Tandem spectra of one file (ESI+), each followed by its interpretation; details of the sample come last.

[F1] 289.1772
53.0032  9 <C3HO+>, 55.0553  31 <C4H7+>, 56.9657  8, 57.0709  28 <C4H9+>, 67.0551  34 <C5H7+>, 69.0708  25 <C5H9+>, 70.0659  9, 79.0550  15 <C6H7+>, 81.0707  47 <C6H9+>, 82.9478  19, 83.0864  10 <C6H11+>, 84.9605  100, 88.0765  9, 91.0550  31 <C7H7+>, 93.0708  20 <C7H9+>, 95.0861  38 <C7H11+>, 98.9424  13, 102.9708  11, 105.0704  28 <C8H9+>, 107.0858  12 <C8H11+>, 109.1017  19 <C8H13+>, 117.0702  8 <C9H9+>, 119.0858  18 <C9H11+>, 122.9780  10, 131.0857  9 <C10H11+>, 144.9473  8, 145.1008  9, 163.0275  8
Assignment: Ion formula probably C16H26NaO3+. Estimated probability 0.70. Elutes at 8.9 min.

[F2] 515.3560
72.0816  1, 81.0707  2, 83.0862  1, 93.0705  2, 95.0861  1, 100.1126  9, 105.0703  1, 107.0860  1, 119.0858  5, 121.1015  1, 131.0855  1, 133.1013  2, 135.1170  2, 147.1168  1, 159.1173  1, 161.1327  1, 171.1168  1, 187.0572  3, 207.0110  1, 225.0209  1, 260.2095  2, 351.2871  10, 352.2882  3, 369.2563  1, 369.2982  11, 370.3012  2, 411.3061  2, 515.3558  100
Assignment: Small ions: 159.1173 C12H15+, 121.1015 C9H13+, 119.0858 C9H11+, 107.0860 C8H11+, 105.0703 C8H9+, 100.1126 C6H14N+, 95.0861 C7H11+, 93.0705 C7H9+, 83.0862 C6H11+, 81.0707 C6H9+, 72.0816 C4H10N+. Elutes at 8.8 min.

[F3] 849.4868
84.0814  19 <C5H10N+>, 101.0715  9 <C4H9N2O+>, 157.0609  12 <C6H9N2O3+>, 231.1490  9, 248.1386  11, 276.1341  100, 277.1374  10, 304.1655  13, 359.2078  7 <C18H31O7+>, 417.2471  12 <C17H33N6O6+>, 448.2199  22, 485.3127  7 <C26H45O8+>, 526.2673  7, 533.3091  22 <C37H41O3+>, 534.3097  7, 544.2773  8 <C22H38N7O9+>, 561.3034  19 <C22H41N8O9+>, 657.3585  7 <C39H49N2O7+>, 674.3875  35, 675.3887  14, 690.3946  7, 692.4134  18 <C34H56N6O9+•>, 693.4120  7 <C36H53N8O6+>, 718.3936  15, 719.3864  7, 736.4007  11 <C42H52N6O6+•>, 821.4855  7, 849.4830  20 <precursor>
Assignment: [M+H]+ of C44H64N8O9; a weak lead is Anabaenopeptin SA7, CCC(C)C(NC(=O)NC1CCCCNC(=O)C(Cc2ccccc2)NC(=O)C(CC(N)=O)N(C)C(=O)C(CCCc2ccccc2)NC(=O)C(C(C)CC)NC1=O)C(=O)O or something close to it. Class: Carboxylic acids and derivatives. Estimated probability 0.52. Elutes at 8.6 min.

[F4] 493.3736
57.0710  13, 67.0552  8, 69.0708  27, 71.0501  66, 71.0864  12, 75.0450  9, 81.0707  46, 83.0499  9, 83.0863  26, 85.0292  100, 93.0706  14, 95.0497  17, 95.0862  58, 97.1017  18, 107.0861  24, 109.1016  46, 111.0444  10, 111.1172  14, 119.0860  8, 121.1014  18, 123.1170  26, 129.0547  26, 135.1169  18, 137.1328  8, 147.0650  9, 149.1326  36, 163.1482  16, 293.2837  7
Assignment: Candidate ion formulas, none certain: C26H53O8+, score 0.63. If right, neutral C26H52O8, [M+H]+. If C26H53O8+: fragment formulas: 163.1482 C12H19+, 149.1326 C11H17+, 137.1328 C10H17+, 135.1169 C10H15+, 129.0547 C6H9O3+, 123.1170 C9H15+, 121.1014 C9H13+, 119.0860 C9H11+, 111.1172 C8H15+, 111.0444 C6H7O2+, 109.1016 C8H13+, 107.0861 C8H11+, 97.1017 C7H13+, 95.0862 C7H11+, 95.0497 C6H7O+, 93.0706 C7H9+, 85.0292 C4H5O2+, 83.0863 C6H11+, 83.0499 C5H7O+, 81.0707 C6H9+, 75.0450 C3H7O2+, 71.0864 C5H11+, 71.0501 C4H7O+, 69.0708 C5H9+, 67.0552 C5H7+, 57.0710 C4H9+. Elutes at 8.8 min.

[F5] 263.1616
51.9410  12, 53.0396  10 <C4H5+>, 55.0553  26 <C4H7+>, 55.9354  10, 57.0709  13 <C4H9+>, 67.0552  45 <C5H7+>, 69.0707  16 <C5H9+>, 72.9380  25, 79.0551  46 <C6H7+>, 81.0707  47 <C6H9+>, 84.9383  11, 84.9604  100, 90.9484  25, 91.0549  38 <C7H7+>, 93.0705  48 <C7H9+>, 95.0862  31 <C7H11+>, 96.9382  25, 102.9487  32, 102.9707  16, 105.0706  29 <C8H9+>, 107.0859  17 <C8H11+>, 114.9485  23, 116.9722  18, 118.9430  10, 119.0858  17 <C9H11+>, 132.9588  30, 158.9743  15, 177.9569  20
Assignment: Ion formula probably C14H24NaO3+. The call may need more than this one scan. Estimated probability 0.56. Elutes at 8.8 min.

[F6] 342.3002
55.0553  24 <C4H7+>, 57.0709  41 <C4H9+>, 58.0662  11 <C3H8N+>, 60.0454  100 <C2H6NO+>, 67.0552  33 <C5H7+>, 69.0708  37 <C5H9+>, 71.0864  25 <C5H11+>, 79.0551  18 <C6H7+>, 81.0707  39 <C6H9+>, 83.0863  23 <C6H11+>, 85.1019  15 <C6H13+>, 88.0764  29 <C4H10NO+>, 91.0549  14 <C7H7+>, 93.0705  26 <C7H9+>, 95.0862  48 <C7H11+>, 97.0656  9 <C6H9O+>, 97.1018  11 <C7H13+>, 105.0702  12 <C8H9+>, 107.0496  18 <C7H7O+>, 107.0860  16 <C8H11+>, 109.1016  31 <C8H13+>, 119.0858  11 <C9H11+>, 121.1014  12 <C9H13+>, 123.1167  7 <C9H15+>, 133.1011  8 <C10H13+>, 163.1120  9 <C11H15O+>, 183.1740  10, 240.2320  82
Assignment: Ion formula probably C20H40NO3+. Estimated probability 0.80. Elutes at 8.9 min.

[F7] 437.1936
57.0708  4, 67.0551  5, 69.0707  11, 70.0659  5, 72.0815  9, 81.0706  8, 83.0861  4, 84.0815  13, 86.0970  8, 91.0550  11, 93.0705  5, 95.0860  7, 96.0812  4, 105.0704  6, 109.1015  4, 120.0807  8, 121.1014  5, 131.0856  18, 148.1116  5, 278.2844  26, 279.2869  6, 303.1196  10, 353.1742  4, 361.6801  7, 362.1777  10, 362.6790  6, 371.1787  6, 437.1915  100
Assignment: Small ions: 121.1014 C9H13+, 109.1015 C8H13+, 105.0704 C8H9+, 96.0812 C6H10N+, 95.0860 C7H11+, 93.0705 C7H9+, 91.0550 C7H7+, 86.0970 C5H12N+, 84.0815 C5H10N+, 83.0861 C6H11+, 81.0706 C6H9+, 72.0815 C4H10N+, 70.0659 C4H8N+, 69.0707 C5H9+, 67.0551 C5H7+. Elutes at 8.6 min.

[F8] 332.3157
55.0552  9 <C4H7+>, 56.0505  55 <C3H6N+>, 57.0709  72 <C4H9+>, 58.0662  90 <C3H8N+>, 67.0551  13 <C5H7+>, 69.0709  10 <C5H9+>, 71.0864  41 <C5H11+>, 72.0454  14 <C3H6NO+>, 72.0812  6 <C4H10N+>, 74.0609  33 <C3H8NO+>, 84.9601  7, 85.1020  14 <C6H13+>, 88.0763  20 <C4H10NO+>, 91.0548  100 <C7H7+>, 92.0580  8, 93.0708  12 <C7H9+>, 95.0861  15 <C7H11+>, 105.0340  29, 105.0703  14 <C8H9+>, 107.0859  9 <C8H11+>, 118.0864  20 <C5H12NO2+>, 119.0855  12 <C9H11+>, 122.0815  8 <C4H12NO3+>, 133.1013  10 <C10H13+>, 138.1280  10 <C9H16N+>, 149.0596  32, 240.2678  13, 254.2477  22
Assignment: Ion formula probably C19H42NO3+. Estimated probability 0.89. Elutes at 8.6 min.

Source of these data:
Sample origin: Desmonostoc muscorum
Acquired on: Q Exactive Focus
Preparation in this study: SPE fractionation with n-hexane, ethyl acetate and methanol; analysed on a Q Exactive Focus.
Material: cyanobacterial biomass extract
Method: Q Exactive Focus
Strain: LEGE 12446
Study: Desmonostoc muscorum LEGE 12446
Repository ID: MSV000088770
